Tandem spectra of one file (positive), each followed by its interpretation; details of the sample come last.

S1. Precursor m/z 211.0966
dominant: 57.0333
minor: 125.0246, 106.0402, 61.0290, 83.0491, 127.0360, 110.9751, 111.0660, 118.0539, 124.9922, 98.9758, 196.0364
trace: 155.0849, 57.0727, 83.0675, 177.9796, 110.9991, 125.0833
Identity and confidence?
Peaks explained: 61.0290 C2H5O2+, 57.0333 C3H5O+. Ion C11H15O4+, likely [M+H]+ of C11H14O4; structure open. Confidence 0.72. RT = 1.5 min.
Ranked candidates for C11H14O4 [M+H]+: Propiosyringone, CCC(=O)c1cc(OC)c(O)c(OC)c1 0.13 | none of these 0.87

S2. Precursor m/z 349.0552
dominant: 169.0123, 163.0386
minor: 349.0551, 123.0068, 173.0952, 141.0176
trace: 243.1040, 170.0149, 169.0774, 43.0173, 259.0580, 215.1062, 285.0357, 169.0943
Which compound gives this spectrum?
Assigned ions: 169.0123 C7H5O5+, 163.0386 C9H7O3+, 141.0176 C6H5O4+. Ion C16H13O9+, likely [M+H]+ of C16H12O9; structure open. Confidence 0.88. RT = 1.6 min

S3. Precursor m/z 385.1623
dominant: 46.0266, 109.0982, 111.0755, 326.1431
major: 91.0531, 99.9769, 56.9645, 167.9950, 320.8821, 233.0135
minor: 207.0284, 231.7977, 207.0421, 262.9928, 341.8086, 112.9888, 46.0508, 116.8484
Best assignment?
Fragments: 207.0284 C10H7O5+, 91.0531 C7H7+. Tentative composition C20H26NaO6+. Some main peaks are unassigned, so the spectrum may be mixed. RT = 1.9 min

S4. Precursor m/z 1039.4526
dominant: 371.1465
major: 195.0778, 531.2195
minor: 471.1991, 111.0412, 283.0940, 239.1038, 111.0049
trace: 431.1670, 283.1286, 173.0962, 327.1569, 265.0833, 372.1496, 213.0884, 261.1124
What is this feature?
Fragments: 239.1038 C14H16NaO2+, 195.0778 C12H12NaO+, 111.0412 C4H8NaO2+, 111.0049 C3H4NaO3+. Tentative composition C52H72NaO20+. Confidence 0.54. RT = 2.6 min.
Ranked candidates for C26H36O10 [2M+Na]+: Nortrilobolide, CC=C(C)C(=O)OC1CC2C(=C1C)C1OC(=O)C(C)(O)C1(O)C(OC(=O)CCC)CC2(C)OC(C)=O 0.24 | none of these 0.76

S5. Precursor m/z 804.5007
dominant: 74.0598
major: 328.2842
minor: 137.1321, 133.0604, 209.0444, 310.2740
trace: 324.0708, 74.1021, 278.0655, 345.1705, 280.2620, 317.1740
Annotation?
Fragments with one fitting formula: 137.1321 C10H17+, 74.0598 C3H8NO+. No confident formula. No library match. RT = 1.7 min

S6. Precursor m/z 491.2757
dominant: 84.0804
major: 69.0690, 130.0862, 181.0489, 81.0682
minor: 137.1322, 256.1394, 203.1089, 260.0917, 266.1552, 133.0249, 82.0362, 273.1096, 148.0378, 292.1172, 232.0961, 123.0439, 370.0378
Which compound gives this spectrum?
Fragments with one fitting formula: 137.1322 C10H17+, 84.0804 C5H10N+, 69.0690 C5H9+. Possible markers: 84.0804 (lysine or pipecolate immonium). No confident formula. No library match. RT = 1.6 min

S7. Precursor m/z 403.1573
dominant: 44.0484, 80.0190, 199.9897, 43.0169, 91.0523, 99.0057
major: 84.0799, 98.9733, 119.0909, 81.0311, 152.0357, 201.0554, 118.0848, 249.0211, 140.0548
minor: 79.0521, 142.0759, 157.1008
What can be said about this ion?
Precursor loses C12H20O10 to 79.0521. Fragments with one fitting formula: 84.0799 C5H10N+, 44.0484 C2H6N+, 43.0169 C2H3O+. Possible markers: 84.0799 (lysine or pipecolate immonium). No confident formula. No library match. RT = 1.4 min

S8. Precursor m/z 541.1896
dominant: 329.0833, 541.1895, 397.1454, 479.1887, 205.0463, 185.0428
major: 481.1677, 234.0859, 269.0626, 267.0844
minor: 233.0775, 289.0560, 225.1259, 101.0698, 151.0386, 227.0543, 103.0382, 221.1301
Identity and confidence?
Precursor loses C2H4O2 to 481.1677. Tentative composition C23H34NaO13+. Another ion of the same compound would help confirm this. Confidence 0.57. RT = 1.4 min

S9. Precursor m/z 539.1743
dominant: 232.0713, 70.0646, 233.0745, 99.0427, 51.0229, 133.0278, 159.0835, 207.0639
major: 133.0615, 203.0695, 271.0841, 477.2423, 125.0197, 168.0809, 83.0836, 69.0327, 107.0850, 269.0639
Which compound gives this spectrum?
Fragments with one fitting formula: 107.0850 C8H11+, 70.0646 C4H8N+, 51.0229 C4H3+. Possible markers: 70.0646 (proline immonium). No confident formula. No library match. RT = 1.5 min

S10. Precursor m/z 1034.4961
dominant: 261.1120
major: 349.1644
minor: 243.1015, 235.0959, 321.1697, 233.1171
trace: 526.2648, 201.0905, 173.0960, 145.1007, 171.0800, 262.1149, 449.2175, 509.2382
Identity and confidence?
Tentatively Nortrilobolide, CC=C(C)C(=O)OC1CC2C(=C1C)C1OC(=O)C(C)(O)C1(O)C(OC(=O)CCC)CC2(C)OC(C)=O (C26H36O10, [2M+NH4]+). Another ion of the same compound would help confirm this. Confidence 0.57. RT = 2.6 min

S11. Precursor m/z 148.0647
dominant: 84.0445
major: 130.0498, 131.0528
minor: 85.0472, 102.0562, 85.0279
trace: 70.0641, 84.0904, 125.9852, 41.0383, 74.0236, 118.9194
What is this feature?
No confident formula. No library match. RT = 0.9 min

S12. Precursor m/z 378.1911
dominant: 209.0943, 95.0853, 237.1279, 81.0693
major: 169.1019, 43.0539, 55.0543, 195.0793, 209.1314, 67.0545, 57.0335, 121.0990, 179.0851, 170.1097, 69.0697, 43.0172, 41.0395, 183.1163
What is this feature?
Assigned ions: 237.1279 C17H17O+, 95.0853 C7H11+, 81.0693 C6H9+. Tentative composition C20H28NO6+. Confidence 0.68. RT = 2.1 min

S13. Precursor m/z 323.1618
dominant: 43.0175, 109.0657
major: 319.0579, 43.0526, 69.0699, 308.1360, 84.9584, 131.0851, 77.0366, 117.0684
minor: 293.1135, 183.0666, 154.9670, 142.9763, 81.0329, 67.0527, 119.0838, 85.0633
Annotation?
Tentative composition C19H24NaO3+. A better scan would help confirm this. Confidence 0.81. RT = 2.7 min.
Ranked candidates for C19H24O3 [M+Na]+: Testolactone, CC12CCC3C(CCC4=CC(=O)C=CC43C)C1CCC(=O)O2 0.31 | adrenosterone, CC12CC(=O)C3C(CCC4=CC(=O)CCC43C)C1CCC2=O 0.11 | Prallethrin, C#CCC1=C(C)C(OC(=O)C2C(C=C(C)C)C2(C)C)CC1=O 0.05 | none of these 0.53

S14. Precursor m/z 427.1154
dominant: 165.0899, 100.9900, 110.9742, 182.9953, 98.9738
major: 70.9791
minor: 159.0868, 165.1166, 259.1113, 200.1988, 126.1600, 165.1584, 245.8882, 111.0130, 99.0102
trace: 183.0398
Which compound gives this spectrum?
Tentative composition C21H24KO7+. Another ion of the same compound would help confirm this. Some main peaks are unassigned, so the spectrum may be mixed. RT = 2.4 min

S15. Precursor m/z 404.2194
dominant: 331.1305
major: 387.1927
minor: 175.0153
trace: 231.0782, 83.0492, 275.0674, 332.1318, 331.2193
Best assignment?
Likely metal adduct ion. Confidence 0.57. RT = 2.2 min

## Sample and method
Species: Thapsia garganica
Preparation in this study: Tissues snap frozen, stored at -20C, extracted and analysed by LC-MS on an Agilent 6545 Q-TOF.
Study: Thapsia Chemical Defense
